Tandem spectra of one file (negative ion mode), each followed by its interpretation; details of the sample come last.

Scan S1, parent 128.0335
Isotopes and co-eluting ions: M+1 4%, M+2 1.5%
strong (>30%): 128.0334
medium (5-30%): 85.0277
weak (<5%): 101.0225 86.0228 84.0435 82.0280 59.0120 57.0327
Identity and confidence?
Mass differences fit HCN to 101.0225, HNCO to 85.0277, CH2O2 to 82.0280. RT = 8.3 min Energy setting: 30.

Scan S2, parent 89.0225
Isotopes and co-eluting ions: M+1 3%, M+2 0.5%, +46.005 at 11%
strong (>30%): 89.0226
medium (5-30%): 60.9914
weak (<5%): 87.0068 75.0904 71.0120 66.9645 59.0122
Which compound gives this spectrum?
Mass differences fit H2O to 71.0120, C2H4 to 60.9914. RT = 8.2 min Energy setting: 30.

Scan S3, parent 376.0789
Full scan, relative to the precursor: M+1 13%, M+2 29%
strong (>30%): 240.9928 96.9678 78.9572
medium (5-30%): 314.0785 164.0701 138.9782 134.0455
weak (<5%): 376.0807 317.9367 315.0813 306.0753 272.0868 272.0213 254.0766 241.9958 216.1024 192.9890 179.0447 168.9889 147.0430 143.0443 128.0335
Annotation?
Likely formula C14H20NO9P ([M-H]-, ion C14H19NO9P-). Much of the strong signal is not assigned to this ion. RT = 8.3 min Energy setting: 30.

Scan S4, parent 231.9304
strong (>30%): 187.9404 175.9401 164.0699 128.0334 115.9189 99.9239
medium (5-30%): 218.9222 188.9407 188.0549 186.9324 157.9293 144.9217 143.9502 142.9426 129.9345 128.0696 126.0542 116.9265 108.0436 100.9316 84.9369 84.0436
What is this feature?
Probably not a sample metabolite as such: iron adduct ion, FeC5H4O7-. (p = 0.73). RT = 8.2 min Energy setting: 30.

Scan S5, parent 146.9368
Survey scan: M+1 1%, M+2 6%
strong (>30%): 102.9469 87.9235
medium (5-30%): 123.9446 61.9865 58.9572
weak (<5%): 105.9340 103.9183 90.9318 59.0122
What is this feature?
Reads as inorganic or metal-containing ion. (p = 0.80). RT = 8.2 min Energy setting: 30.

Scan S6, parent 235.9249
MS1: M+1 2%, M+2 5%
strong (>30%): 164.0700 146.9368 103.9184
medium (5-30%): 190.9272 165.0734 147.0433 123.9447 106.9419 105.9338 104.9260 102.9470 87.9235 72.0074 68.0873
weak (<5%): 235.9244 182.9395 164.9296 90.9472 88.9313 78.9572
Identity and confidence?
Reads as inorganic or metal-containing ion. (p = 0.80). RT = 8.2 min Energy setting: 30.

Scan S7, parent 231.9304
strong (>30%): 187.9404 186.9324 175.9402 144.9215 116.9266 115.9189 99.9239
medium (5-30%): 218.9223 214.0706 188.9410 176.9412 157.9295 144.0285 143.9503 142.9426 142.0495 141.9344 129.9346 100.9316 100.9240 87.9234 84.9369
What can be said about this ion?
Reads as inorganic or metal-containing ion. (p = 0.80). RT = 8.3 min Energy setting: 30.

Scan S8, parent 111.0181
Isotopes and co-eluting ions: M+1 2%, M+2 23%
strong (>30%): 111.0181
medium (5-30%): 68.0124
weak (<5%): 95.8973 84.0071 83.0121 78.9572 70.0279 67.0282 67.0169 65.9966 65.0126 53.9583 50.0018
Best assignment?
Mass differences fit HNCO to 68.0124, CO2 to 67.0282, CH3NO to 65.9966. RT = 8.2 min Energy setting: 30.

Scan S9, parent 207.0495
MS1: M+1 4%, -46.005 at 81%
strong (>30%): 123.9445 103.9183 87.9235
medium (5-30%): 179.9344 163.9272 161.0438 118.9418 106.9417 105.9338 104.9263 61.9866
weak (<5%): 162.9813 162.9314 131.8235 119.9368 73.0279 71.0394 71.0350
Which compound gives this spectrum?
Reads as inorganic or metal-containing ion. (p = 0.80). RT = 8.1 min Energy setting: 30.

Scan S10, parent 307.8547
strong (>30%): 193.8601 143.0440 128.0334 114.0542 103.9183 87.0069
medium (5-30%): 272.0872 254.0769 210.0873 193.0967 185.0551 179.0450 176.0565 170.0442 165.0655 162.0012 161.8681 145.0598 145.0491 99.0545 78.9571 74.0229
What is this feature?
Reads as inorganic or metal-containing ion. This scan alone may not settle the call. (p = 0.78). RT = 8.1 min Energy setting: 30.

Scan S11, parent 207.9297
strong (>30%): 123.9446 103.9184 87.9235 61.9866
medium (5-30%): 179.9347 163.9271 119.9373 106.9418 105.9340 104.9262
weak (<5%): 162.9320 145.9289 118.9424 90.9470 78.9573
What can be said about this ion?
Reads as inorganic or metal-containing ion. (p = 0.80). RT = 8.2 min Energy setting: 30.

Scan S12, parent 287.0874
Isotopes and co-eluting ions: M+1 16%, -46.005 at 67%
strong (>30%): 241.0817 [C10H13N2O5- loss of CH2O2] 219.1055 88.0385
medium (5-30%): 242.0840 218.1017 147.0839 89.0418
weak (<5%): 263.1838 260.0701 244.1293 243.0322 242.0623 215.9586 183.1129 160.0057 151.0499 146.0806 [C6H12NO3-] 130.0855 125.0331 100.0022 78.9569 71.0117
Which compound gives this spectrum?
Tentative composition C11H15N2O7-. Another ion of the same compound would help confirm this. (p = 0.90). RT = 8.3 min Energy setting: 30.

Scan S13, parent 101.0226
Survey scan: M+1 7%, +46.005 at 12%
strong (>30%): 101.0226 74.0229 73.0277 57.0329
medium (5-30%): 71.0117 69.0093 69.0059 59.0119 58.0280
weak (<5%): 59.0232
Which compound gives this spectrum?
Mass differences fit CO to 73.0277, C2H2O to 59.0119, CO2 to 57.0329. RT = 8.2 min Energy setting: 30.

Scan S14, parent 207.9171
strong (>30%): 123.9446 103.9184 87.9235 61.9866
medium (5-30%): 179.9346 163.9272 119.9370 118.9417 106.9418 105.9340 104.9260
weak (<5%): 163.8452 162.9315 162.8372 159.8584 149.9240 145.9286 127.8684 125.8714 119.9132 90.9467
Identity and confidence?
Reads as inorganic or metal-containing ion. (p = 0.80) The spectrum may be mixed. RT = 8.1 min Energy setting: 30.

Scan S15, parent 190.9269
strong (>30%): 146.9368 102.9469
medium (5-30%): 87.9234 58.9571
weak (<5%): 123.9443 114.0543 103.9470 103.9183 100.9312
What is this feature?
Reads as inorganic or metal-containing ion. (p = 0.80). RT = 8.2 min Energy setting: 30.

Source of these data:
Source: Homo sapiens
This injection: time: 72 h pyruvate deprivation; strain: RKO; method: negative mode, HSS T3 reversed phase; genotype: SIRT3 knockdown (shSIRT3); treatment: nicotinamide 10 mM for 6 h, then pyruvate deprivation; material: colorectal cancer cells
Study: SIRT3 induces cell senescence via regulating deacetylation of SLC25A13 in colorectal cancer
